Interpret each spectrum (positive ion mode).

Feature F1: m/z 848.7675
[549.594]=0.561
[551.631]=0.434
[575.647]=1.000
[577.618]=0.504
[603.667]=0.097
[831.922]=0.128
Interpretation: Ion formula probably C53H102NO6+. Confidence 0.72. Elutes at 4306 s.
Peak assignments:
  m/z 549.594 C38H77O+
  m/z 575.647 C41H83+

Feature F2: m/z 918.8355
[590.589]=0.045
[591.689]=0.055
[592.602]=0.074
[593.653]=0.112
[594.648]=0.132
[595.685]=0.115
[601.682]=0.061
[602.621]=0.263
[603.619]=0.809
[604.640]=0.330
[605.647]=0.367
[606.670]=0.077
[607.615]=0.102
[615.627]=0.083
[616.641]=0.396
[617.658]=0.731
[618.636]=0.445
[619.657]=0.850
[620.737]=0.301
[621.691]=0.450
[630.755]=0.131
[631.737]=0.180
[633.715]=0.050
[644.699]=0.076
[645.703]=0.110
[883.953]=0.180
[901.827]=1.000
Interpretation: Ion formula probably C58H110NO6+. The selected precursor is its M+2 isotope peak. Elutes at 4308 s.

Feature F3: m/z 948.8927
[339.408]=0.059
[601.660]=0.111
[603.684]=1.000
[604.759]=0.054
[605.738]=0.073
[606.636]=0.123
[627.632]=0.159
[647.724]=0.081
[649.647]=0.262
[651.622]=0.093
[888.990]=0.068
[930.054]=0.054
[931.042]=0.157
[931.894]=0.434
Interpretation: Ion formula probably C60H118NO6+. Elutes at 4312 s.

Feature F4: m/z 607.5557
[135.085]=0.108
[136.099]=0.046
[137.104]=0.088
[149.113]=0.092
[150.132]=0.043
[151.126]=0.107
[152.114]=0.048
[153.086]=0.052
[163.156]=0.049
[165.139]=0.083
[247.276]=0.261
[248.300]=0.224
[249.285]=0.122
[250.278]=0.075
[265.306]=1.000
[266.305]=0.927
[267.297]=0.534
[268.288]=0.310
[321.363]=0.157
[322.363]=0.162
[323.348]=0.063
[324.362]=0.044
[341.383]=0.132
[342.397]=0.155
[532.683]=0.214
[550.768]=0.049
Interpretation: Ion formula probably C39H73O4+. The selected precursor is its M+2 isotope peak. Elutes at 4316 s.

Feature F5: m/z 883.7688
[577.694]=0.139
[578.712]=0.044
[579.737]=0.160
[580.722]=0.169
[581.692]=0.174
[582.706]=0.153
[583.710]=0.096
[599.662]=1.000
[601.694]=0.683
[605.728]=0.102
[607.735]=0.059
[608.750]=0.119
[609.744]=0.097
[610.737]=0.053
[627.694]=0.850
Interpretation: The ion is C55H104NaO6+. This scan alone may not settle the call. Elutes at 4317 s.

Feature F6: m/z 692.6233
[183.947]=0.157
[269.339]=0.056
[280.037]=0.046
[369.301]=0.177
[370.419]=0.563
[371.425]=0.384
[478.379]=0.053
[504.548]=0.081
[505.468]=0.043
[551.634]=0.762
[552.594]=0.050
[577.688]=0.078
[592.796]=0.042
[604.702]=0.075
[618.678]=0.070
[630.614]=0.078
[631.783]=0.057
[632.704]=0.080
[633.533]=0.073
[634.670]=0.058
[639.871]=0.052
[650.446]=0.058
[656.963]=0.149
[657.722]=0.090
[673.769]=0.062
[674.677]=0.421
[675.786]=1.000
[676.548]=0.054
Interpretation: Likely inorganic or metal-containing ion. Confidence 0.65. Elutes at 4328 s.

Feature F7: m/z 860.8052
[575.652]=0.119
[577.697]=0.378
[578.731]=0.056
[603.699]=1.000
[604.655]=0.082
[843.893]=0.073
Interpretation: Ion formula probably C55H106NO5+. This scan alone may not settle the call. Elutes at 4330 s.

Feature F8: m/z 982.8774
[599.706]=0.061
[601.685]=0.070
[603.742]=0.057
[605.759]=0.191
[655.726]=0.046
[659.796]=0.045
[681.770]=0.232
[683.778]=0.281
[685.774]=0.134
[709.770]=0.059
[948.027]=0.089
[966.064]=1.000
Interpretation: Ion formula probably C63H116NO6+. Some main peaks are unassigned, so the spectrum may be mixed. Elutes at 4333 s.

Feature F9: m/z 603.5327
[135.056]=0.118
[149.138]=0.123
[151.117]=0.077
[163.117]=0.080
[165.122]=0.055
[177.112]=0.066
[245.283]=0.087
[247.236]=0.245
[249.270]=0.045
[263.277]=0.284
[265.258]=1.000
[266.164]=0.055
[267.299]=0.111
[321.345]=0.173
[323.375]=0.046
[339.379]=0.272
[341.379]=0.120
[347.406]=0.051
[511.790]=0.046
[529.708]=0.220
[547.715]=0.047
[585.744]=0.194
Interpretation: Ion formula probably C39H71O4+. Some main peaks are unassigned, so the spectrum may be mixed. Elutes at 4345 s.

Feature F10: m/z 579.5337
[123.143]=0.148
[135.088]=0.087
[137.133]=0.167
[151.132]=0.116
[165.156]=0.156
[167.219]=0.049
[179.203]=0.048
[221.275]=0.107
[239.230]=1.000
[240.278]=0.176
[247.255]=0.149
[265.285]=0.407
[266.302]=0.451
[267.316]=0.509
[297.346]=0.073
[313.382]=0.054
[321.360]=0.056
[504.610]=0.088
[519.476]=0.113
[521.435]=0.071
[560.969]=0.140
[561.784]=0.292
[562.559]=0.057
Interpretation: The ion is C37H71O4+. This scan alone may not settle the call. Some main peaks are unassigned, so the spectrum may be mixed. Elutes at 4363 s.

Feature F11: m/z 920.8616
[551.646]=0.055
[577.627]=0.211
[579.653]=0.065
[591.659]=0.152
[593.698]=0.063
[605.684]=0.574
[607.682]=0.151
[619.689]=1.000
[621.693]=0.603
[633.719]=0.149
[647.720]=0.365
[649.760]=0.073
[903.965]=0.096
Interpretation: Ion formula probably C58H114NO6+. Elutes at 4371 s.

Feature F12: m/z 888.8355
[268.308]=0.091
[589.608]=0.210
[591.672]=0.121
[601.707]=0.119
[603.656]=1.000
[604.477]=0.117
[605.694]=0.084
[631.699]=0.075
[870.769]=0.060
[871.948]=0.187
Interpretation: Ion formula probably C57H110NO5+. This scan alone may not settle the call. Elutes at 4376 s.

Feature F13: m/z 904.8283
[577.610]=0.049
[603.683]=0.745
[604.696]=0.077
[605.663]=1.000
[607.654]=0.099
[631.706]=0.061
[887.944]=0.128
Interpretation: The ion is C57H110NO6+. This scan alone may not settle the call. Elutes at 4404 s.

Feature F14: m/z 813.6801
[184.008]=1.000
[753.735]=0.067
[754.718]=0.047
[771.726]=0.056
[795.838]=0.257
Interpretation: A weak lead: SM 42:2;O2, C47H93N2O6P, [M+H]+. This scan alone may not settle the call. Confidence 0.61. Elutes at 4409 s.

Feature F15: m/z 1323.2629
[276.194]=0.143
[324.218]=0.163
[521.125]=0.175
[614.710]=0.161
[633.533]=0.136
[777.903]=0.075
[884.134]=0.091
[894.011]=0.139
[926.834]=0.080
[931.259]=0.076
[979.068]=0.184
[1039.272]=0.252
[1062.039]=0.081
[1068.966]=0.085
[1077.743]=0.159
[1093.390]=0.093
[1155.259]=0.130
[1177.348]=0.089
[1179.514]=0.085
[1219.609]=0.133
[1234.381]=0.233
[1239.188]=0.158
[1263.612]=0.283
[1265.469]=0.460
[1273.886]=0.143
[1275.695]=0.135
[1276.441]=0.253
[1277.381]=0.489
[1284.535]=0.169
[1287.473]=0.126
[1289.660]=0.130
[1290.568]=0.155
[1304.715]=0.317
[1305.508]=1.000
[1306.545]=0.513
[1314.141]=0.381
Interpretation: Ion formula probably C90H164NO4+. This ion alone may not settle the call. Elutes at 4451 s.

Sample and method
Sample origin: Papio anubis
Acquired on: LTQ Orbitrap Velos (Thermo Scientific)
Preparation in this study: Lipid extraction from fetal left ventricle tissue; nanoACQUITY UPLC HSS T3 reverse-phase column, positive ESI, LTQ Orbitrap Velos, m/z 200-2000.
Material: fetal cardiac tissue
Title: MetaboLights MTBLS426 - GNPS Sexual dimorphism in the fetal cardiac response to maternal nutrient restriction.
Keywords: Papio anubis
